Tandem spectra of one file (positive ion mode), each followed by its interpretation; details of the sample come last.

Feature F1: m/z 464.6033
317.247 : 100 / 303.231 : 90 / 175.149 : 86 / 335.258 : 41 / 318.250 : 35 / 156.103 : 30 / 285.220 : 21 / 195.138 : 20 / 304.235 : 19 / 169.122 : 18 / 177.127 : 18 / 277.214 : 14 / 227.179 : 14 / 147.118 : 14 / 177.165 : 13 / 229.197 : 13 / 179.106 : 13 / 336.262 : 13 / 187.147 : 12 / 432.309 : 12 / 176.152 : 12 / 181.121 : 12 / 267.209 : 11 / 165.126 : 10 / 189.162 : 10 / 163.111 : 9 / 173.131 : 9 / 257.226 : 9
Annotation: By mass alone: 147.118 C11H15+. No formula scored well. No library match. It comes off at 778 s.

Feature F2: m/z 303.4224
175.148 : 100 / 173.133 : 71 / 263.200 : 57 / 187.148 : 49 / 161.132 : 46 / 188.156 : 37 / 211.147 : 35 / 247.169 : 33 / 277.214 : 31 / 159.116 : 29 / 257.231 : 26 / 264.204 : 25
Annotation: No formula scored well. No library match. It comes off at 792 s.

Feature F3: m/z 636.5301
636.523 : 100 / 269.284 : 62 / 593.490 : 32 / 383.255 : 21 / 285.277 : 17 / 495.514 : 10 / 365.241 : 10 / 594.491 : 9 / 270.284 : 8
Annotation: Neutral losses: C2H8NO4P to 495.514. Formula candidates: C37H70N3O5+, score 0.09. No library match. It comes off at 1096 s.

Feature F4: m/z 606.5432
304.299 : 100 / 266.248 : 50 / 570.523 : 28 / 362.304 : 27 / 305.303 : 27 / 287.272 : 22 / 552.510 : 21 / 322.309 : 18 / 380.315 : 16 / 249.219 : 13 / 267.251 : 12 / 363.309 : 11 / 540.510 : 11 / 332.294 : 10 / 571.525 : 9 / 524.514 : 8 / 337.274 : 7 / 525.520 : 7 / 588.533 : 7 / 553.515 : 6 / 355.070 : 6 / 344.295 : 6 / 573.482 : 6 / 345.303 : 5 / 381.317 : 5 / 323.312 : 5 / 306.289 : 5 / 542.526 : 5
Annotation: C38H72NO4+; most likely C38H71NO4 as [M+H]+. No structure assigned. Estimated probability 0.98. It comes off at 1126 s.
Fragment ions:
  266.248 C17H32NO+
  287.272 C21H35+
  304.299 C21H38N+
  322.309 C21H40NO+
  332.294 C22H38NO+
  337.274 C21H37O3+
  362.304 C23H40NO2+
  380.315 C23H42NO3+
  525.520 C34H69O3+ (C4H3NO lost)
  570.523 C38H68NO2+ (2 H2O lost)
  588.533 C38H70NO3+ (H2O lost)

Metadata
Source: Sorangium cellulosum
Instrument: maXis 4G
Extract: culture extract
Medium: A medium
Method: auto-MS2
Strain: So ce38
Data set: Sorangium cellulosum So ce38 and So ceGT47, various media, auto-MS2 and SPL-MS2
